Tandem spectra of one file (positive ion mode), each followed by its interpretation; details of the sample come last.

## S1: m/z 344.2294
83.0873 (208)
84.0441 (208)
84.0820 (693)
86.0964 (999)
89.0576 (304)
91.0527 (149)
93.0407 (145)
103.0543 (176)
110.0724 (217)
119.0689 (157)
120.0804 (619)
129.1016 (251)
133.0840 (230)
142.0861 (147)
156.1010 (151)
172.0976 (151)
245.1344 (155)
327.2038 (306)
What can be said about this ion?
Best ion formula, uncertain: C14H34NO8+. A better scan would help confirm this. Observed at 144 s.
Peaks:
  83.0873 C6H11+
  103.0543 C8H7+
  156.1010 C8H14NO2+ (loss of C6H20O6)
  172.0976 C8H14NO3+ (loss of C6H20O5)
  327.2038 C14H31O8+ (loss of NH3)

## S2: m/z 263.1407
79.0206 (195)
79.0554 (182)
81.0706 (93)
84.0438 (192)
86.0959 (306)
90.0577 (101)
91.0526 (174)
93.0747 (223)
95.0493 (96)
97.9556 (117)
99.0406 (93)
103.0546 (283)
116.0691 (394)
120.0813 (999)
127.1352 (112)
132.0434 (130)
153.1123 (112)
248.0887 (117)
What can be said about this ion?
Best ion formula, uncertain: C14H19N2O3+. Likely class: Carboxylic acids and derivatives. Observed at 145 s.
Peaks:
  79.0554 C6H7+ (loss of C8H12N2O3)
  81.0706 C6H9+ (loss of C8H10N2O3)
  84.0438 C4H6NO+ (loss of C10H13NO2)
  86.0959 C5H12N+ (loss of C9H7NO3)
  95.0493 C6H7O+ (loss of C8H12N2O2)
  103.0546 C8H7+ (loss of C6H12N2O3)
  120.0813 C8H10N+ (loss of C6H9NO3)
  132.0434 C8H6NO+ (loss of C6H13NO2)

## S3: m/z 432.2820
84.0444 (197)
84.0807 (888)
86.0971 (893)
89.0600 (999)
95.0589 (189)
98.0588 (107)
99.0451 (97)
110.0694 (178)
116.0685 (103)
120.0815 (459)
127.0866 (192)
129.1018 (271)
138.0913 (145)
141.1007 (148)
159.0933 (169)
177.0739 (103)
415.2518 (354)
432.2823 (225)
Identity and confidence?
Ion formula C18H42NO10+; adduct and structure open. Likely class: Organooxygen compounds. A better scan would help confirm this. Observed at 146 s.
Peaks:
  89.0600 C4H9O2+
  99.0451 C5H7O2+
  415.2518 C18H39O10+ (loss of NH3)
  432.2823 C18H42NO10+ precursor

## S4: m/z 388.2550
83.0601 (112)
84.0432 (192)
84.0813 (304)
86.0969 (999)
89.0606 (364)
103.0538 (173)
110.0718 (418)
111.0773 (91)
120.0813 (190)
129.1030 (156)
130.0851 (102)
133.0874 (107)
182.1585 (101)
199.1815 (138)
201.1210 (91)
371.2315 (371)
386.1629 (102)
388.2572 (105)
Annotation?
By mass alone: 89.0606 C4H9O2+, 86.0969 C5H12N+, 84.0813 C5H10N+. Commonly read as 89.0606 (polyethylene glycol unit), 86.0969 (leucine or isoleucine immonium), 84.0813 (lysine or pipecolate immonium), though other structures fit. No formula scored well. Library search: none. Observed at 146 s.

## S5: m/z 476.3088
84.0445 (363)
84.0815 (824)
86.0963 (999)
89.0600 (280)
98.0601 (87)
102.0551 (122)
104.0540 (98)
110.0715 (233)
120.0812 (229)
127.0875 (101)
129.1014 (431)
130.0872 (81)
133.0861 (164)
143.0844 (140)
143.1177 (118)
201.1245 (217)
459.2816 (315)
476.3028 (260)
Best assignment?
Best ion formula, uncertain: C20H46NO11+. A better scan would help confirm this. Observed at 146 s.
Peaks:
  89.0600 C4H9O2+
  133.0861 C6H13O3+
  143.0844 C11H11+
  459.2816 C20H43O11+ (loss of NH3)
  476.3028 C20H46NO11+ precursor

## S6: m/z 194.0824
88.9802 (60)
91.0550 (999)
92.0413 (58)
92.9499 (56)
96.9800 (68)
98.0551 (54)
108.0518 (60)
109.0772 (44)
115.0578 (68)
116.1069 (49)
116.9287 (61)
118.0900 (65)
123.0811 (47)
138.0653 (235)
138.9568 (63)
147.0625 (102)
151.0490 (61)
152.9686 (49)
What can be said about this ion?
Best ion formula, uncertain: C10H12NO3+. Observed at 146 s.
Peaks:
  91.0550 C7H7+ (loss of C3H5NO3)
  123.0811 C8H11O+ (loss of C2HNO2)

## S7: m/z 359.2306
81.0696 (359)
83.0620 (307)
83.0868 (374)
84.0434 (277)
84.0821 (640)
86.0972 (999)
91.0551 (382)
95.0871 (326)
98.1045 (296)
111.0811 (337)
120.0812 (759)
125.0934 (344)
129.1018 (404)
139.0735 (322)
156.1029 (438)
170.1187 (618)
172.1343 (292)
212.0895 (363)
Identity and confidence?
Best ion formula, uncertain: C16H31N4O5+. This spectrum alone may not be enough to confirm it. Observed at 147 s.
Peaks:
  81.0696 C6H9+
  83.0620 C4H7N2+
  83.0868 C6H11+
  84.0821 C5H10N+
  86.0972 C5H12N+
  91.0551 C7H7+
  95.0871 C7H11+
  111.0811 C7H11O+
  120.0812 C8H10N+
  129.1018 C6H13N2O+
  139.0735 C3H11N2O4+
  156.1029 C8H14NO2+
  170.1187 C9H16NO2+ (loss of C7H15N3O3)
  172.1343 C9H18NO2+ (loss of C7H13N3O3)

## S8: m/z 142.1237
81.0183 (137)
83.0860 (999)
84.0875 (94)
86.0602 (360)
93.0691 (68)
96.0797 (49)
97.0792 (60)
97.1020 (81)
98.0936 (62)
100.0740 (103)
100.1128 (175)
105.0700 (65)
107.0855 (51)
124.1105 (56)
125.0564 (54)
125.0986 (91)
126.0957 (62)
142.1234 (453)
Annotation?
Ion C8H16NO+, likely [M+H]+ of C8H15NO; structure open. Observed at 148 s.
Peaks:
  83.0860 C6H11+ (loss of C2H5NO)
  86.0602 C4H8NO+ (loss of C4H8)
  93.0691 C7H9+ (loss of CH7NO)
  96.0797 C6H10N+ (loss of C2H6O)
  97.1020 C7H13+ (loss of CH3NO)
  100.1128 C6H14N+ (loss of C2H2O)
  107.0855 C8H11+ (loss of H2O + NH3)
  142.1234 C8H16NO+ precursor

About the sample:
Source: Mus musculus
Mass spectrometer: maXis
Study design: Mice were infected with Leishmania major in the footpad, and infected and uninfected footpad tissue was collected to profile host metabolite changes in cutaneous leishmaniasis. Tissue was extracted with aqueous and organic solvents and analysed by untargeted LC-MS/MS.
Material: footpad tissue
Data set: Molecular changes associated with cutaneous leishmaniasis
